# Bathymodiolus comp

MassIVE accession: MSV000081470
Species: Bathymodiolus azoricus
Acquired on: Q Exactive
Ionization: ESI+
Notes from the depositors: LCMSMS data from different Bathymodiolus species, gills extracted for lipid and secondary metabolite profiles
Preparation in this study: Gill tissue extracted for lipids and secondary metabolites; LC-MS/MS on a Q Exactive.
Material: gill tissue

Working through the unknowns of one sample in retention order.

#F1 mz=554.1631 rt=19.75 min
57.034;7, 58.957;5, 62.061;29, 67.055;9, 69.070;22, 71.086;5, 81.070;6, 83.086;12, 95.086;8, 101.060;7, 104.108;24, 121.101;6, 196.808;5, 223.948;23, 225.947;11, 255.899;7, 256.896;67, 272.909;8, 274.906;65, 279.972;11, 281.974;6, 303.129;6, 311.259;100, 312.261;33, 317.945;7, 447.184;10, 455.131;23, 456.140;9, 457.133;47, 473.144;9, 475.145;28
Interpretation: Small ions: 121.101 C9H13+, 104.108 C5H14NO+, 101.060 C5H9O2+, 95.086 C7H11+, 83.086 C6H11+, 81.070 C6H9+, 71.086 C5H11+, 69.070 C5H9+, 67.055 C5H7+, 62.061 C2H8NO+, 57.034 C3H5O+. Often a marker: 104.108 (choline); isomers are possible. No formula scored well. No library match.

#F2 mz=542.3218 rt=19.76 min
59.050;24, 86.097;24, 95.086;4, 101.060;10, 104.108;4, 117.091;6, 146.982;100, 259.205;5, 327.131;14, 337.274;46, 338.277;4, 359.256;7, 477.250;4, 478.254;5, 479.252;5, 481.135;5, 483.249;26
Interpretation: Likely formula C26H50NO7P ([M+Na]+, ion C26H50NNaO7P+). Confidence 0.93.
Assigned peaks: m/z 483.249 C23H41NaO7P+ (C3H9N lost); m/z 359.256 C21H36NaO3+; m/z 337.274 C21H37O3+; m/z 259.205 C18H27O+; m/z 146.982 C2H5NaO4P+; m/z 117.091 C6H13O2+; m/z 104.108 C5H14NO+; m/z 101.060 C5H9O2+; m/z 95.086 C7H11+; m/z 86.097 C5H12N+; m/z 59.050 C3H7O+

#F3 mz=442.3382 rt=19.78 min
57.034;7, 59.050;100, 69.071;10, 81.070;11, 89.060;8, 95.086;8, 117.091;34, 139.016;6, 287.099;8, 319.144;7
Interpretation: Likely PPG (7), CC(O)COC(C)COC(C)COC(C)COC(C)COC(C)COC(C)CO or a close isomer (C21H44O8, [M+NH4]+). Likely class: Organooxygen compounds. Confidence 0.89.
Assigned peaks: m/z 117.091 C6H13O2+; m/z 95.086 C7H11+; m/z 89.060 C4H9O2+; m/z 81.070 C6H9+; m/z 69.071 C5H9+; m/z 59.050 C3H7O+; m/z 57.034 C3H5O+
Structure candidates for C21H44O8 [M+NH4]+, most likely first: PPG (7), CC(O)COC(C)COC(C)COC(C)COC(C)COC(C)COC(C)CO: 0.32; CC(O)COCC(C)OCC(C)OCC(C)OCC(C)OCC(C)OCC(C)O: 0.06; something else: 0.62

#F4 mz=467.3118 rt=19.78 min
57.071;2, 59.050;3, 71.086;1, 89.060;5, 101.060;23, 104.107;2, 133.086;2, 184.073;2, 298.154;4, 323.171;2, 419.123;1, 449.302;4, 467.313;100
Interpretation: Neutral losses: H2O to 449.302. Candidate ion formulas, none certain: C25H43N2O6+ (score 0.58, explains 77%); C23H48O7P+ (score 0.35, explains 72%). If right, neutral C25H42N2O6, [M+H]+. If C25H43N2O6+: main product ions: 449.302 C25H41N2O5+, 104.107 C5H14NO+, 101.060 C5H9O2+, 71.086 C5H11+, 59.050 C3H7O+, 57.071 C4H9+. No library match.

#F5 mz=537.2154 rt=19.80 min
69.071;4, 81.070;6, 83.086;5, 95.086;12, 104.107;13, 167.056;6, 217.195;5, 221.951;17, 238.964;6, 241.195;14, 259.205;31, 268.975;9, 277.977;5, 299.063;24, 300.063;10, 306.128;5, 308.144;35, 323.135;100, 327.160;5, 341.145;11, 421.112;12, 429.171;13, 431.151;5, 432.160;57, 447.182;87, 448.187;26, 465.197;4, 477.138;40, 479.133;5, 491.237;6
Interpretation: Small ions: 104.107 C5H14NO+, 95.086 C7H11+, 81.070 C6H9+. No formula scored well. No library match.

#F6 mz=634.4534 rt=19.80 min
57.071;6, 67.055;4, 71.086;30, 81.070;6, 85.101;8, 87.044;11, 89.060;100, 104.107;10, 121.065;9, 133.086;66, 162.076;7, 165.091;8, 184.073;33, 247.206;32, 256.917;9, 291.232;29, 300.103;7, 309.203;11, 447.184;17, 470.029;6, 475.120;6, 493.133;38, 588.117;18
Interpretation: Small ions: 121.065 C8H9O+, 104.107 C5H14NO+, 89.060 C4H9O2+, 87.044 C4H7O2+, 85.101 C6H13+, 81.070 C6H9+, 71.086 C5H11+, 57.071 C4H9+. Often a marker: 89.060 (polyethylene glycol unit); isomers are possible. No formula scored well. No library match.

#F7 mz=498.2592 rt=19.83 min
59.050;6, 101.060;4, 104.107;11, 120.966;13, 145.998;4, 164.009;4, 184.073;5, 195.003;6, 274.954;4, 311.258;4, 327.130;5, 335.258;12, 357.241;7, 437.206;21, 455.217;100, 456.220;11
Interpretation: Probably LPE 18:3, C23H42NO7P, as [M+Na]+. Confidence 0.90.
Assigned peaks: m/z 455.217 C21H37NaO7P+ (C2H5N lost); m/z 357.241 C21H34NaO3+; m/z 335.258 C21H35O3+; m/z 311.258 C19H35O3+; m/z 195.003 C3H9NaO6P+; m/z 164.009 C2H8NNaO4P+; m/z 145.998 C2H6NNaO3P+; m/z 104.107 C5H14NO+; m/z 101.060 C5H9O2+; m/z 59.050 C3H7O+

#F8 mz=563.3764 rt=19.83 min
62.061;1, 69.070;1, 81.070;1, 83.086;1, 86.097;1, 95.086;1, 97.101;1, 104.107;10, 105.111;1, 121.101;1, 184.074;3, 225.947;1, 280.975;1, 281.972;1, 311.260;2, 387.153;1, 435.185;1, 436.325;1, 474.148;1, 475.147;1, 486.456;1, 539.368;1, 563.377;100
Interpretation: Ion formula C27H56NaO10+; adduct and structure open. Another ion of the same compound would help confirm this.
